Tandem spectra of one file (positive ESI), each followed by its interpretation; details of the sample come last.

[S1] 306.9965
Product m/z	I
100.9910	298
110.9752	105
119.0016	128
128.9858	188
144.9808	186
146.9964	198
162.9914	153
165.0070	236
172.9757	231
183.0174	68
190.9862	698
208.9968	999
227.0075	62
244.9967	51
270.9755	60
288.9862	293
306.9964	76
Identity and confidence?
Probably not a sample metabolite as such: calcium adduct ion, CaC8H11O10+. Elutes at 2.5 min.

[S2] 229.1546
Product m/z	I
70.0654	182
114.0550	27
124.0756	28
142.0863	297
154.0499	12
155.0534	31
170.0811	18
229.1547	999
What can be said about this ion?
[M]+ of C11H21N2O3; best candidate, uncertain: Tmap, CC(C(=O)N1CCCC1C(=O)[O-])[N+](C)(C)C. Likely class: Carboxylic acids and derivatives. Elutes at 2.5 min.
Ranked candidates for C11H20N2O3 [M]+: Tmap, CC(C(=O)N1CCCC1C(=O)[O-])[N+](C)(C)C (67%); not listed (33%)
Peak assignments: 70.0654 C4H8N+ loss of C7H13NO3; 114.0550 C5H8NO2+ loss of C6H13NO; 124.0756 C7H10NO+ loss of C4H11NO2; 142.0863 C7H12NO2+ loss of C4H9NO; 170.0811 C8H12NO3+ loss of C3H9N; 229.1547 precursor

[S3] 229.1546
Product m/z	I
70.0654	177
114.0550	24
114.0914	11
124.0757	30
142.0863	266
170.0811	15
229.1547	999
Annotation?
[M]+ of C11H21N2O3; best candidate, uncertain: Tmap, CC(C(=O)N1CCCC1C(=O)[O-])[N+](C)(C)C. Likely class: Carboxylic acids and derivatives. Elutes at 2.3 min.
Ranked candidates for C11H20N2O3 [M]+: Tmap, CC(C(=O)N1CCCC1C(=O)[O-])[N+](C)(C)C (69%); not listed (31%)
Peak assignments: 70.0654 C4H8N+ loss of C7H13NO3; 114.0550 C5H8NO2+ loss of C6H13NO; 114.0914 C6H12NO+ loss of C5H9NO2; 124.0757 C7H10NO+ loss of C4H11NO2; 142.0863 C7H12NO2+ loss of C4H9NO; 170.0811 C8H12NO3+ loss of C3H9N; 229.1547 precursor

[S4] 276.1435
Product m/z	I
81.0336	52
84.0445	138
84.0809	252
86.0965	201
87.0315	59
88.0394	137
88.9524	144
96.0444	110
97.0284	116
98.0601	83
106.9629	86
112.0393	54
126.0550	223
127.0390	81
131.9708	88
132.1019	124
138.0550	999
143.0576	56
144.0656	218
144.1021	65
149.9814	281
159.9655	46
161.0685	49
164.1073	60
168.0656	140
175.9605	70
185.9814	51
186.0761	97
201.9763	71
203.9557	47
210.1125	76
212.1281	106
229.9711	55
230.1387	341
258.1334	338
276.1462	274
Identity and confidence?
Tentative composition C12H22NO6+. Elutes at 2.5 min.
Ranked candidates for C12H23NO7 [M+H-H2O]+: CC(C)CC(NCC(=O)C(O)C(O)C(O)CO)C(=O)O (14%); not listed (86%)
Peak assignments: 81.0336 C5H5O+ loss of C7H17NO5; 84.0445 C4H6NO+ loss of C8H16O5; 84.0809 C5H10N+ loss of C7H12O6; 86.0965 C5H12N+ loss of C7H10O6; 88.0394 C3H6NO2+ loss of C9H16O4; 96.0444 C5H6NO+ loss of C7H16O5; 97.0284 C5H5O2+ loss of C7H17NO4; 98.0601 C5H8NO+ loss of C7H14O5; 112.0393 C5H6NO2+ loss of C7H16O4; 126.0550 C6H8NO2+ loss of C6H14O4; 127.0390 C6H7O3+ loss of C6H15NO3; 132.1019 C6H14NO2+ loss of C6H8O4; 138.0550 C7H8NO2+ loss of C5H14O4; 144.0656 C6H10NO3+ loss of C6H12O3; 144.1021 C7H14NO2+ loss of C5H8O4; 164.1073 C10H14NO+ loss of C2H8O5; 186.0761 C8H12NO4+ loss of C4H10O2; 210.1125 C11H16NO3+ loss of CH6O3; 212.1281 C11H18NO3+ loss of CH2O2 + H2O; 230.1387 C11H20NO4+ loss of CH2O2; 258.1334 C12H20NO5+ loss of H2O; 276.1462 precursor

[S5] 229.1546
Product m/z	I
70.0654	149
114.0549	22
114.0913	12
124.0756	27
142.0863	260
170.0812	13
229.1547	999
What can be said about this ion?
[M]+ of C11H21N2O3; best candidate, uncertain: Tmap, CC(C(=O)N1CCCC1C(=O)[O-])[N+](C)(C)C. Likely class: Carboxylic acids and derivatives. Elutes at 2.2 min.
Ranked candidates for C11H20N2O3 [M]+: Tmap, CC(C(=O)N1CCCC1C(=O)[O-])[N+](C)(C)C (69%); not listed (31%)
Peak assignments: 70.0654 C4H8N+ loss of C7H13NO3; 114.0549 C5H8NO2+ loss of C6H13NO; 114.0913 C6H12NO+ loss of C5H9NO2; 124.0756 C7H10NO+ loss of C4H11NO2; 142.0863 C7H12NO2+ loss of C4H9NO; 170.0812 C8H12NO3+ loss of C3H9N; 229.1547 precursor

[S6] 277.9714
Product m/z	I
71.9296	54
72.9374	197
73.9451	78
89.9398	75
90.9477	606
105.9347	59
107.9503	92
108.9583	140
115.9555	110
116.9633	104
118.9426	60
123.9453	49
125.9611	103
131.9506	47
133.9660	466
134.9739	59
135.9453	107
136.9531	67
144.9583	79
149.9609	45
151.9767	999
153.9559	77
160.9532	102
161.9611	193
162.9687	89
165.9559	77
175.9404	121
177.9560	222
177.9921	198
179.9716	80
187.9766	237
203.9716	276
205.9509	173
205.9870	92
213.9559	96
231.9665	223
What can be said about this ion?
Reads as inorganic or metal-containing ion. Elutes at 2.5 min.

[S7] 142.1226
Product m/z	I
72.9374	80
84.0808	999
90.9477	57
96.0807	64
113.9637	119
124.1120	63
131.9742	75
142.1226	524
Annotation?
Likely formula C8H15NO ([M+H]+, ion C8H16NO+). Elutes at 2.3 min.
Ranked candidates for C8H15NO [M+H]+: Hygrine, CC(=O)CC1CCCN1C (13%); Pelletierine, CC(=O)CC1CCCCN1 (10%); not listed (77%)
Peak assignments: 84.0808 C5H10N+ loss of C3H6O; 96.0807 C6H10N+ loss of C2H6O; 124.1120 C8H14N+ loss of H2O; 142.1226 precursor

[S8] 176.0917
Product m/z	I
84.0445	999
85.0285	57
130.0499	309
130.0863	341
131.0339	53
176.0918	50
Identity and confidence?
[M+H]+ of C7H13NO4, probably Poly(gamma-ethyl L-glutamate), CCOC(=O)CCC(N)C(=O)O. Likely class: Carboxylic acids and derivatives. Elutes at 2.1 min.
Ranked candidates for C7H13NO4 [M+H]+: Poly(gamma-ethyl L-glutamate), CCOC(=O)CCC(N)C(=O)O (77%); not listed (23%)
Peak assignments: 84.0445 C4H6NO+ loss of C3H8O3; 85.0285 C4H5O2+ loss of C3H9NO2; 130.0499 C5H8NO3+ loss of C2H6O; 130.0863 C6H12NO2+ loss of CH2O2; 131.0339 C5H7O4+ loss of C2H7N; 176.0918 precursor

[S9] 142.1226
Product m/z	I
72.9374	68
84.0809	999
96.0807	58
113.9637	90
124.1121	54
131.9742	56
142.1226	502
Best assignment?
Likely formula C8H15NO ([M+H]+, ion C8H16NO+). Elutes at 2.1 min.
Ranked candidates for C8H15NO [M+H]+: Hygrine, CC(=O)CC1CCCN1C (13%); Pelletierine, CC(=O)CC1CCCCN1 (10%); not listed (77%)
Peak assignments: 84.0809 C5H10N+ loss of C3H6O; 96.0807 C6H10N+ loss of C2H6O; 124.1121 C8H14N+ loss of H2O; 142.1226 precursor

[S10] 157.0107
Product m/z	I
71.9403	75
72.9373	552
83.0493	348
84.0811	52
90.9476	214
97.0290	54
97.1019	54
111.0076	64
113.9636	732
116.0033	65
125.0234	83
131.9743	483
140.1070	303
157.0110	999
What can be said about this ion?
Reads as inorganic or metal-containing ion. Elutes at 2.4 min.

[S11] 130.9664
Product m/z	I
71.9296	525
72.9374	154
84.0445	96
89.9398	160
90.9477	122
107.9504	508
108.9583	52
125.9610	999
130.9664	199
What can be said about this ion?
Reads as inorganic or metal-containing ion. Elutes at 2.1 min.

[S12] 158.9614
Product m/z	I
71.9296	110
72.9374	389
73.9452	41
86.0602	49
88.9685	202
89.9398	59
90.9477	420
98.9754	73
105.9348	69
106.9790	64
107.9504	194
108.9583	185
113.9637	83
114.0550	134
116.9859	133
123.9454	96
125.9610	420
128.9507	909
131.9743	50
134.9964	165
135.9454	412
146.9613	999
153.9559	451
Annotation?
Reads as inorganic or metal-containing ion. Elutes at 2.3 min.

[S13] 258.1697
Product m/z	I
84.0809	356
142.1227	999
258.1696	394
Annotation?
Formula candidates: C13H24NO4+ 0.83. If C13H24NO4+: main product ions: 142.1227 C8H16NO+, 84.0809 C5H10N+. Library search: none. Elutes at 2.4 min.

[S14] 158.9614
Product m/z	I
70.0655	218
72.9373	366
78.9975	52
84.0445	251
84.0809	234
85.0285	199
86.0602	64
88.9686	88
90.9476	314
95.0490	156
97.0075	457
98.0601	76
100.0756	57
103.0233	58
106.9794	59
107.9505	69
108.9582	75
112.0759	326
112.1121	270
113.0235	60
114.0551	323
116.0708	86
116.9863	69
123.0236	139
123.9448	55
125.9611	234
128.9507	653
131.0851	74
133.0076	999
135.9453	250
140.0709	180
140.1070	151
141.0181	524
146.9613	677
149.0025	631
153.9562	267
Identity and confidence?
Reads as inorganic or metal-containing ion. A better scan would help confirm this. Elutes at 2.4 min.

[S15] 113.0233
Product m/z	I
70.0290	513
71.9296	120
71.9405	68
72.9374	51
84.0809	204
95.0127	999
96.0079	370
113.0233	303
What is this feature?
Precursor loses H2O to 95.0127. Low-mass fragments fit 95.0127 C5H3O2+. No formula scored well. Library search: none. Elutes at 2.3 min.

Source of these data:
Organism: Solanum lycopersicum
Acquired on: Q Exactive
Material: Roots
Method: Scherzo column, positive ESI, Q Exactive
Extract: methanol-water (1:1)
Title: Tomato Endophyte Positive Mode
